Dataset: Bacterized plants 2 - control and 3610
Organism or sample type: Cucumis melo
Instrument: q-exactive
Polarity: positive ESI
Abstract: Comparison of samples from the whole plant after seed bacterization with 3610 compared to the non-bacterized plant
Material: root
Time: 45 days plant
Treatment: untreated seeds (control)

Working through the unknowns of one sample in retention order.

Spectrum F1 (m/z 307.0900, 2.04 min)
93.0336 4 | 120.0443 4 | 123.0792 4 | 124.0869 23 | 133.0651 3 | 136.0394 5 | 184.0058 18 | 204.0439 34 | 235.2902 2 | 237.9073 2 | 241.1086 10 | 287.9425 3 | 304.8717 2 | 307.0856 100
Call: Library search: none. No confident formula. Low-mass fragments fit 124.0869 C6H10N3+, 93.0336 C6H5O+.

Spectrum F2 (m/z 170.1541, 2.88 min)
83.0855 4 C6H11+ (loss of C4H9NO) | 92.0494 1 | 97.1011 1 C7H13+ (loss of C3H7NO) | 111.1167 1 C8H15+ (loss of C2H5NO) | 128.1432 8 C8H18N+ (loss of C2H2O) | 128.9506 4 | 146.9615 1 | 170.1539 100 C10H20NO+ (precursor)
Call: Likely formula C10H19NO ([M+H]+, ion C10H20NO+). Estimated probability 0.80.

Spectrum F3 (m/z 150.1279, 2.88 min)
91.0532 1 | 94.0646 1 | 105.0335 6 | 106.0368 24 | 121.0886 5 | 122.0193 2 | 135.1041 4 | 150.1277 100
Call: Ion formula probably C10H16N+. The call may need more than this one scan.

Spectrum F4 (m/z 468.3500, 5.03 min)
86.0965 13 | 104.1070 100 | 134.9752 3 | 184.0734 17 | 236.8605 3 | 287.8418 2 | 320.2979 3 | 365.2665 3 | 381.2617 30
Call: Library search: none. No confident formula. Low-mass fragments fit 104.1070 C5H14NO+, 86.0965 C5H12N+. Commonly read as 104.1070 (choline), though other structures fit.

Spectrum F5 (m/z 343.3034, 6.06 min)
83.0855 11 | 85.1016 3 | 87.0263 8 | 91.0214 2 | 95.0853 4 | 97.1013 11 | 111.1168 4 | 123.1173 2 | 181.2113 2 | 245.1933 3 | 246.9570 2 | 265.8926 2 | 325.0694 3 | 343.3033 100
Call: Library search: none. Candidate ion formulas, none certain: C21H43OS+ (score 0.13, explains 71%). Low-mass fragments fit 123.1173 C9H15+, 111.1168 C8H15+, 97.1013 C7H13+, 95.0853 C7H11+, 85.1016 C6H13+, 83.0855 C6H11+.

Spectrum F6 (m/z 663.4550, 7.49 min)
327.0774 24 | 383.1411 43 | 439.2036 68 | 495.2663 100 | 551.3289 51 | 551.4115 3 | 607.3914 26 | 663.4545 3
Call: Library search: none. Candidate ion formulas, none certain: C42H64O4P+ (score 0.46, explains 84%). Neutral losses: C4H8 to 607.3914.
